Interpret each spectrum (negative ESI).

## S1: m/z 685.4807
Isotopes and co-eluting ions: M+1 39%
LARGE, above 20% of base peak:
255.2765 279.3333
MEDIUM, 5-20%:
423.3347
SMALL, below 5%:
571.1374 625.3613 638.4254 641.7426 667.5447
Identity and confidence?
Composition C38H70O8P-; not identified further. This scan alone may not settle the call. Much of the strong signal is not assigned to this ion. RT = 6023 s Collision energy 35.

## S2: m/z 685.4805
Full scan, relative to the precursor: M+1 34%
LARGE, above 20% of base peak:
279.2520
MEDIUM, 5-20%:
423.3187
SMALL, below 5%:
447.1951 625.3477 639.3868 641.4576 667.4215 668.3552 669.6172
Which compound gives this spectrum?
Composition C38H70O8P-; not identified further. This scan alone may not settle the call. Much of the strong signal is not assigned to this ion. RT = 6026 s Collision energy 35.

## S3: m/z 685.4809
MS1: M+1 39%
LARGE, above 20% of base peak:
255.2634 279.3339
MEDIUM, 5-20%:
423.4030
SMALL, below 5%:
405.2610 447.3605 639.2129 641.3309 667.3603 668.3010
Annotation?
Composition C38H70O8P-; not identified further. This scan alone may not settle the call. Much of the strong signal is not assigned to this ion. RT = 6028 s Collision energy 35.

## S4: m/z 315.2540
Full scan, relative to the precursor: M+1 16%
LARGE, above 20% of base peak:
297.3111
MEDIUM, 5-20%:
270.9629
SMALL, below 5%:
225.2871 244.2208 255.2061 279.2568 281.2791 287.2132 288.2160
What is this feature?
Best ion formula, uncertain: C18H35O4-. Much of the strong signal is not assigned to this ion. RT = 6073 s Collision energy 35.

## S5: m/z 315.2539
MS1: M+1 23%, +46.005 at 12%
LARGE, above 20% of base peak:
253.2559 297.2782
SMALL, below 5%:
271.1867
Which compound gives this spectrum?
Best ion formula, uncertain: C18H35O4-. RT = 6078 s Collision energy 35.

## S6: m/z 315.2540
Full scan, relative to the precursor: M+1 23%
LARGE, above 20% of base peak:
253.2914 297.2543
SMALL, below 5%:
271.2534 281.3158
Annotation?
Best ion formula, uncertain: C18H35O4-. Much of the strong signal is not assigned to this ion. RT = 6081 s Collision energy 35.

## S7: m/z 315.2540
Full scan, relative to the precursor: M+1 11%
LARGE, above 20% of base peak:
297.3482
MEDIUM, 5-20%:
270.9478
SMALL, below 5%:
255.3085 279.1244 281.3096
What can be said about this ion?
Best ion formula, uncertain: C18H35O4-. Much of the strong signal is not assigned to this ion. RT = 6083 s Collision energy 35.

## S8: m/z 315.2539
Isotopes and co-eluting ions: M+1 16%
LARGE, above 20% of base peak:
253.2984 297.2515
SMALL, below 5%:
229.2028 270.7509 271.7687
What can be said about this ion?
Best ion formula, uncertain: C18H35O4-. Much of the strong signal is not assigned to this ion. RT = 6085 s Collision energy 35.

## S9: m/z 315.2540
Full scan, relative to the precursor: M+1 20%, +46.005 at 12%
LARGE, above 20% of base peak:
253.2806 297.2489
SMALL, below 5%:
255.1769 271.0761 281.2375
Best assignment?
Best ion formula, uncertain: C18H35O4-. This scan alone may not settle the call. Much of the strong signal is not assigned to this ion. RT = 6088 s Collision energy 35.

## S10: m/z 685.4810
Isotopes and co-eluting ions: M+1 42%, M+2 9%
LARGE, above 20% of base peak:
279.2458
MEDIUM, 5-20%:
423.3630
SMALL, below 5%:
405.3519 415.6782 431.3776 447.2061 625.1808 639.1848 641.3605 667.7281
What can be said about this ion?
Best ion formula, uncertain: C38H70O8P-. RT = 6088 s Collision energy 35.

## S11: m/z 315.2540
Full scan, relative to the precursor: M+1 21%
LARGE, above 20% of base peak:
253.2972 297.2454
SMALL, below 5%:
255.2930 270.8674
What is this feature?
Likely formula C18H36O4 ([M-H]-, ion C18H35O4-). Much of the strong signal is not assigned to this ion. RT = 6091 s Collision energy 35.

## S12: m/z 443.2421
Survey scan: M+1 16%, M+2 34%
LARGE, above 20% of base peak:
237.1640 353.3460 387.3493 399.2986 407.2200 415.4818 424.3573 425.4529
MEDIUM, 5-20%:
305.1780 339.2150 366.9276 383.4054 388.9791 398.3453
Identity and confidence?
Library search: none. No confident formula. Neutral losses: 2 H2O to 407.2200. RT = 6092 s Collision energy 35.

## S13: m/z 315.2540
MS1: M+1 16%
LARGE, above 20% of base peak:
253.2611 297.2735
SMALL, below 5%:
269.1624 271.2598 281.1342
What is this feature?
Best ion formula, uncertain: C18H35O4-. Much of the strong signal is not assigned to this ion. RT = 6092 s Collision energy 35.

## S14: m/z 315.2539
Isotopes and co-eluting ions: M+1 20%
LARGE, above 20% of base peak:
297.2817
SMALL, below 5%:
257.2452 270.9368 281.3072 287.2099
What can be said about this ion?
Best ion formula, uncertain: C18H35O4-. Much of the strong signal is not assigned to this ion. RT = 6095 s Collision energy 35.

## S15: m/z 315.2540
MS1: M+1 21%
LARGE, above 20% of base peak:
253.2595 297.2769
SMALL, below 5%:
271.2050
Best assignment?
Best ion formula, uncertain: C18H35O4-. Much of the strong signal is not assigned to this ion. RT = 6097 s Collision energy 35.

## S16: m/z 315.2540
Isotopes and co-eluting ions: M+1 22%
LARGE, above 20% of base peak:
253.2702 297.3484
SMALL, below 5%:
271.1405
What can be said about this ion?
Best ion formula, uncertain: C18H35O4-. This scan alone may not settle the call. Much of the strong signal is not assigned to this ion. RT = 6100 s Collision energy 35.

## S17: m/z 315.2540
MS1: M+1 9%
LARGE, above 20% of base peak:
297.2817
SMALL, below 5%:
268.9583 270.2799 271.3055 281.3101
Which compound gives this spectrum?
Best ion formula, uncertain: C18H35O4-. This scan alone may not settle the call. Much of the strong signal is not assigned to this ion. RT = 6102 s Collision energy 35.

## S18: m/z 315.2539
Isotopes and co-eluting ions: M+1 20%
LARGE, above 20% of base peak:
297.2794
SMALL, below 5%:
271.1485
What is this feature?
Best ion formula, uncertain: C18H35O4-. Much of the strong signal is not assigned to this ion. RT = 6105 s Collision energy 35.

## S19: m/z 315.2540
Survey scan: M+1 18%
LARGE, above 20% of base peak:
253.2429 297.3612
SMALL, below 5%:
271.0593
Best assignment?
Best ion formula, uncertain: C18H35O4-. Much of the strong signal is not assigned to this ion. RT = 6107 s Collision energy 35.

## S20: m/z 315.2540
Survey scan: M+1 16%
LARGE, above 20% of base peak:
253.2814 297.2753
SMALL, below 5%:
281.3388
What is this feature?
Best ion formula, uncertain: C18H35O4-. Much of the strong signal is not assigned to this ion. RT = 6110 s Collision energy 35.

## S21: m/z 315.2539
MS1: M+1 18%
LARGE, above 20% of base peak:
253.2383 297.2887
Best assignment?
Best ion formula, uncertain: C18H35O4-. RT = 6112 s Collision energy 35.

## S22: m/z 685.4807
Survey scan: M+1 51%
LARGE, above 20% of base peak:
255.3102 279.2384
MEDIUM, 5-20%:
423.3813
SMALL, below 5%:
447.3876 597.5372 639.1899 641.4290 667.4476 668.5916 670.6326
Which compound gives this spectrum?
Best ion formula, uncertain: C38H70O8P-. This scan alone may not settle the call. Much of the strong signal is not assigned to this ion. RT = 6113 s Collision energy 35.

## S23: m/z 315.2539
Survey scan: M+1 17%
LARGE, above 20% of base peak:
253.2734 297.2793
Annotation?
Best ion formula, uncertain: C18H35O4-. This scan alone may not settle the call. Much of the strong signal is not assigned to this ion. RT = 6114 s Collision energy 35.

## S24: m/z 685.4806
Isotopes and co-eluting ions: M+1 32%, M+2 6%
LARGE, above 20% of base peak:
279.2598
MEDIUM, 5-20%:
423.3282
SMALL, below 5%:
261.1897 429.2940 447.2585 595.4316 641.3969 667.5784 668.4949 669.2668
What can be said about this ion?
Best ion formula, uncertain: C38H70O8P-. This scan alone may not settle the call. Much of the strong signal is not assigned to this ion. RT = 6115 s Collision energy 35.

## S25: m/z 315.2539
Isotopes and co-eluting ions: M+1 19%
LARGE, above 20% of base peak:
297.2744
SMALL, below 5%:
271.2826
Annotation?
Best ion formula, uncertain: C18H35O4-. Much of the strong signal is not assigned to this ion. RT = 6121 s Collision energy 35.

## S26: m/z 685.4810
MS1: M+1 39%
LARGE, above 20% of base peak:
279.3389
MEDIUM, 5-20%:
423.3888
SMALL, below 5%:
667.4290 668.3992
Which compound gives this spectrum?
Best ion formula, uncertain: C38H70O8P-. This scan alone may not settle the call. Much of the strong signal is not assigned to this ion. RT = 6122 s Collision energy 35.

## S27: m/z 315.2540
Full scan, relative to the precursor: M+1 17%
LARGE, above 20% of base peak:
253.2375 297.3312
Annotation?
Best ion formula, uncertain: C18H35O4-. RT = 6124 s Collision energy 35.

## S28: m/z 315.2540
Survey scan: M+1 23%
LARGE, above 20% of base peak:
253.2540 [C17H33O- loss of CH2O3] 297.2770
SMALL, below 5%:
271.1914
Identity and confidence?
Best ion formula, uncertain: C18H35O4-. RT = 6129 s Collision energy 35.

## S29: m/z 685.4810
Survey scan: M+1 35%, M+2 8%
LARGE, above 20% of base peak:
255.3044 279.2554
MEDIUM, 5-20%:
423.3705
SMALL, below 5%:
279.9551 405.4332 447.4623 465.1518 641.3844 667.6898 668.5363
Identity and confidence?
Best ion formula, uncertain: C38H70O8P-. This scan alone may not settle the call. Much of the strong signal is not assigned to this ion. RT = 6129 s Collision energy 35.

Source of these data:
Listed for the study as a whole: Petroselinum crispum, blank sample
Acquired on: LTQ-FT (Thermo Fisher Scientific)
Sample metadata: organism: Petroselinum crispum; treatment: cultivation shelf grown; tissue: root
Data set: LC-MS analysis of parsley
